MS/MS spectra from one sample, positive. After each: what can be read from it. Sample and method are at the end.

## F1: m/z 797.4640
strong (>30%): 423.362 [C30H47O+] 441.371 [C30H49O2+]
medium (5-30%): 163.069 177.048 313.259 405.354 423.383 [C27H51O3+] 424.370 441.386 441.408 [C31H53O+] 442.366 442.381 599.389 [C36H55O7+] 599.411 600.396 618.414 797.473 [precursor]
weak (<5%): 100.085 141.021 145.051 163.059 [C6H11O5+] 214.159 217.191 217.201 219.180 221.190 245.188 425.377
Result: Tentatively Soyasaponin III, CC1(C)CC(O)C2(C)CCC3(C)C(=CCC4C5(C)CCC(OC6OC(C(=O)O)C(O)C(O)C6OC6OC(CO)C(O)C(O)C6O)C(C)(CO)C5CCC43C)C2C1 or a related isomer (C42H68O14, [M+H]+). RT = 7.4 min.
Structure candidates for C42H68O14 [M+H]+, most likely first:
Soyasaponin III, CC1(C)CC(O)C2(C)CCC3(C)C(=CCC4C5(C)CCC(OC6OC(C(=O)O)C(O)C(O)C6OC6OC(CO)C(O)C(O)C6O)C(C)(CO)C5CCC43C)C2C1 (0.38)
CC1(C)CC2C3=CCC4C5(C)CCC(OC6OC(C(=O)O)C(O)C(O)C6OC6OC(CO)C(O)C(O)C6O)C(C)(CO)C5CCC4(C)C3(C)CCC2(C)CC1O (0.13)
none of these (0.49)

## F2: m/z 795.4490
strong (>30%): 421.352 [C23H49O6+] 439.358 [C30H47O2+]
medium (5-30%): 422.359 440.365 597.373 [C36H53O7+] 597.403 [C33H57O9+] 598.377
weak (<5%): 145.050 159.031 163.069 203.185 257.202 313.259 321.081 363.727 409.344 422.341 457.375 580.378 598.400 632.853 795.457 [precursor]
Result: Likely CC1(C)CC(=O)C2(C)CCC3(C)C(=CCC4C5(C)CCC(OC6OC(C(=O)O)C(O)C(O)C6OC6OC(CO)C(O)C(O)C6O)C(C)(CO)C5CCC43C)C2C1 or a close isomer (C42H66O14, [M+H]+). RT = 7.6 min

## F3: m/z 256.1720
strong (>30%): 199.113 [C14H15O+] 238.159 [C17H20N+]
medium (5-30%): 117.067 129.067 141.066 141.079 157.071 170.079 171.110 171.121 184.083 184.094 185.116 185.127 185.134 [C14H17+] 186.133 197.106 200.147 208.109 213.149 223.138 224.143 226.167 227.174 239.162 241.098 241.174 256.175
Result: Best ion formula, uncertain: C17H22NO+. A better scan would help confirm this. RT = 7.7 min

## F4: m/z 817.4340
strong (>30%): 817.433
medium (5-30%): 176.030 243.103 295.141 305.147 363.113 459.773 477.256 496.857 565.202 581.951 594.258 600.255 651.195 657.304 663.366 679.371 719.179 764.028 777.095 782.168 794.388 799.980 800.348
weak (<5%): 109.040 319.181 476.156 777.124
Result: The ion is C42H66NaO14+. Another ion of the same compound would help confirm this. RT = 7.8 min

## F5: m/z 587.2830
strong (>30%): 101.060 [C5H9O2+] 109.102 [C8H13+] 119.085 [C9H11+] 124.088 146.094 207.057 207.066 [C11H11O4+] 244.978 321.114 321.174 368.159 375.215 382.659 397.216 [C28H29O2+] 413.122 [C20H22NaO8+] 413.141 414.138 420.211 421.144 [C19H26NaO9+] 448.828 450.167 453.113 453.299 488.775 533.056 547.208 578.087 578.300
Result: Best ion formula, uncertain: C30H44NaO10+. RT = 7.9 min

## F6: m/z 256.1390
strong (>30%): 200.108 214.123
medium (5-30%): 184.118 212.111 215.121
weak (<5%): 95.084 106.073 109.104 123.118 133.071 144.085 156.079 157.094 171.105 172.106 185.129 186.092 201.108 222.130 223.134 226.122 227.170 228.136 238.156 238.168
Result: Reads as calcium adduct ion (CaC12H26NS+). RT = 8.5 min

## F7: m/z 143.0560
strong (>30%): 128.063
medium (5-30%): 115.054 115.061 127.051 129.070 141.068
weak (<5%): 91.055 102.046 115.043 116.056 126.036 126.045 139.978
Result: Best ion formula, uncertain: C4H7N4O2+. A better scan would help confirm this. Much of the strong signal is not assigned to this ion. RT = 8.9 min

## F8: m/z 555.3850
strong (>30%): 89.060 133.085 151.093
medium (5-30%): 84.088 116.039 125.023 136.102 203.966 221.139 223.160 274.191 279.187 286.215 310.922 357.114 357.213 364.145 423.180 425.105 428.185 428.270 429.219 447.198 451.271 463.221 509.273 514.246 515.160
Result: Best ion formula, uncertain: C31H55O8+. A better scan would help confirm this. RT = 9.5 min

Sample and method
Source given for the study: cover crops
Preparation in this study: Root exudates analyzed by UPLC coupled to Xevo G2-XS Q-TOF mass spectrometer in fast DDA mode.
Material: root exudate
Project: CoverCrop RootExudates LCMS/MS DDA
MassIVE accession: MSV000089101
